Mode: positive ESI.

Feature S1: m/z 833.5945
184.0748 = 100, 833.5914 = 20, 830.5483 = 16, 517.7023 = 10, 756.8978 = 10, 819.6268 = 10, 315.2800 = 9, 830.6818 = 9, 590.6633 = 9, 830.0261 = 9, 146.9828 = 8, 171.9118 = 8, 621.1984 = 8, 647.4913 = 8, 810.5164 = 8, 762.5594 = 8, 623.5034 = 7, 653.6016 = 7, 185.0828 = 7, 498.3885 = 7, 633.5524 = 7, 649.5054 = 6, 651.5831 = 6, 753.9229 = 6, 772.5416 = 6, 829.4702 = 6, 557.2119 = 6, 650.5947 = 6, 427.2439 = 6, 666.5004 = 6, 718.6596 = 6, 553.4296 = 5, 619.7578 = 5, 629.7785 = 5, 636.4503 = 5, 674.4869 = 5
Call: A weak lead: PC 40:7, C48H82NO8P, [M+H]+. The selected precursor is its M+1 isotope peak. It comes off at 301 s.

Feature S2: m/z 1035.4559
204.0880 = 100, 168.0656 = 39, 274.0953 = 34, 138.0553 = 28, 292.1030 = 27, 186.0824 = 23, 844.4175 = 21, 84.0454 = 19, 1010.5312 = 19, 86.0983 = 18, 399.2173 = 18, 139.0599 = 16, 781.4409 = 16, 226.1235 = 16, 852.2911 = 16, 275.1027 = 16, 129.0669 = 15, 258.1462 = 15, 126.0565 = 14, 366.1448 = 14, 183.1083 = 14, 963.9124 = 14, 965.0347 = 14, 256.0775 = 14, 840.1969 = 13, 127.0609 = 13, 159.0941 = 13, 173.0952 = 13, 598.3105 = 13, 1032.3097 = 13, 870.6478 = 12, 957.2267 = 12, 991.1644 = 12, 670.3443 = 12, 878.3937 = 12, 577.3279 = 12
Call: No confident match or formula. It comes off at 191 s.

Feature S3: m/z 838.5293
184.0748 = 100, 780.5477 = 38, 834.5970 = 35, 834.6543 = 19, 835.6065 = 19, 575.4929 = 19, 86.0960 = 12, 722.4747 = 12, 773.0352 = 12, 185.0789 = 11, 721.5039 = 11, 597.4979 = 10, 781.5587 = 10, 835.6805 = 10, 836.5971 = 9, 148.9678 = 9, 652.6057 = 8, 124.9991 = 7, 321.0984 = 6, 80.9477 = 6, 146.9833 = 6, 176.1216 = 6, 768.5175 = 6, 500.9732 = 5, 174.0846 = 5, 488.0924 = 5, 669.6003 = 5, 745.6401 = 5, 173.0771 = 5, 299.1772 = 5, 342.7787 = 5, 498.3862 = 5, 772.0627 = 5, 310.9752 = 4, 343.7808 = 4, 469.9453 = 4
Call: Best ion formula, uncertain: C47H78NNaO8P+. Another ion of the same compound would help confirm this. It comes off at 385 s.

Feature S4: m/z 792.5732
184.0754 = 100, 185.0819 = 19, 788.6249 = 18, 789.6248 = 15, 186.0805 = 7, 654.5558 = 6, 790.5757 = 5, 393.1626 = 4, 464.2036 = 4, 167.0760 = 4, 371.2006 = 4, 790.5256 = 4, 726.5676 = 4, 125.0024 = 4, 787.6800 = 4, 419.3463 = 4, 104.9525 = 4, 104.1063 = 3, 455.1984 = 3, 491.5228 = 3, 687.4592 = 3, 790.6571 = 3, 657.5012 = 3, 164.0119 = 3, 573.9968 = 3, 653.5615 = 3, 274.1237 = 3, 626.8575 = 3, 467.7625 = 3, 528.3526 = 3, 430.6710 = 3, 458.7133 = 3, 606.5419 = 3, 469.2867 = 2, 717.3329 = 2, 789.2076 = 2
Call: C42H83NO10P+; most likely C42H82NO10P as [M+H]+. No structure assigned. It comes off at 321 s.
Assigned peaks: 654.5558 C39H77NO4P+

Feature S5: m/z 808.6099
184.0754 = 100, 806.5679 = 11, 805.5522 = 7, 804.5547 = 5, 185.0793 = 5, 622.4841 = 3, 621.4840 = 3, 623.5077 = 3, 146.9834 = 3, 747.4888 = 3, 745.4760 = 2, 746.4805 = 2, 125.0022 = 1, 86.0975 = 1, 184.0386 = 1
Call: Best ion formula, uncertain: C47H85NO7P+. The selected precursor is its M+2 isotope peak. It comes off at 355 s.

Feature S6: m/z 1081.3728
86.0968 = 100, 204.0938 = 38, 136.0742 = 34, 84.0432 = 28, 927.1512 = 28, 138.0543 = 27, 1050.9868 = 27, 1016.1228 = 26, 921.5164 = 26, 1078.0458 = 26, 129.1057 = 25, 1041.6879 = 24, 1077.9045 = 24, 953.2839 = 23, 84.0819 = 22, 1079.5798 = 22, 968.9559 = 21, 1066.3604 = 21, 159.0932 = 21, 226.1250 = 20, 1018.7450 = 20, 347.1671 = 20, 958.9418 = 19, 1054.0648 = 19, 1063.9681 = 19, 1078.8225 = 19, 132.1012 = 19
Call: Unassigned. It comes off at 198 s.

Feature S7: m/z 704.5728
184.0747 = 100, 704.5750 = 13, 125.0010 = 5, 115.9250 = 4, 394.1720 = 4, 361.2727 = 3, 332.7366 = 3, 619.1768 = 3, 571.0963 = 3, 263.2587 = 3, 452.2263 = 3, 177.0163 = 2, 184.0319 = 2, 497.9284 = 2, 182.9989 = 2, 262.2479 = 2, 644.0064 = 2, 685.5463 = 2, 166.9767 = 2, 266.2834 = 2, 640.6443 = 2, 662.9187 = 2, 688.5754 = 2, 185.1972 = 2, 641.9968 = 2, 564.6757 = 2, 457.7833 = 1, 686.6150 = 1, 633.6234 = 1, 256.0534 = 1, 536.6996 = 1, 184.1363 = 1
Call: A weak lead: SM 33:2;O2, C38H75N2O6P, [M+NH4]+. It comes off at 284 s.
Assigned peaks: 125.0010 C2H6O4P+; 704.5750 precursor

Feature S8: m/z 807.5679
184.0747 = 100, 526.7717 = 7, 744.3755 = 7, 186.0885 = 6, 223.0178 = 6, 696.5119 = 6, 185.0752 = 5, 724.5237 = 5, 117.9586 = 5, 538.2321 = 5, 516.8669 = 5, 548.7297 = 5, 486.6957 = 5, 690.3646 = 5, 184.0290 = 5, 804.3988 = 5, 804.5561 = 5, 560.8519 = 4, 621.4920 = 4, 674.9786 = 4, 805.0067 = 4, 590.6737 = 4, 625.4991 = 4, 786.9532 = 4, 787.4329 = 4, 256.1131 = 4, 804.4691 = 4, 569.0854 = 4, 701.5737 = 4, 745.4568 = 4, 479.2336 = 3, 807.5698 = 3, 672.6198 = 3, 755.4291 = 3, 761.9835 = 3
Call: A weak lead: PC 38:6, C46H80NO8P, [M+H]+. The selected precursor is its M+1 isotope peak. It comes off at 268 s.

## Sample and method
Organism: Homo sapiens
MS platform: maXis
Study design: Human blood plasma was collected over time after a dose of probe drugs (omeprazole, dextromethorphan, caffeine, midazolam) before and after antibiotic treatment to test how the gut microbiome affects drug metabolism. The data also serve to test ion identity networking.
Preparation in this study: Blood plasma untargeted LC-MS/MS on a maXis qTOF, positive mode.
This injection: time: 480 min after dosing; treatment: probe drugs (omeprazole, dextromethorphan, caffeine, midazolam); material: blood plasma; method: LC-MS/MS positive mode maXis; clinical group: after antibiotics
Study: INN - Drug Metabolism Blood
Keywords: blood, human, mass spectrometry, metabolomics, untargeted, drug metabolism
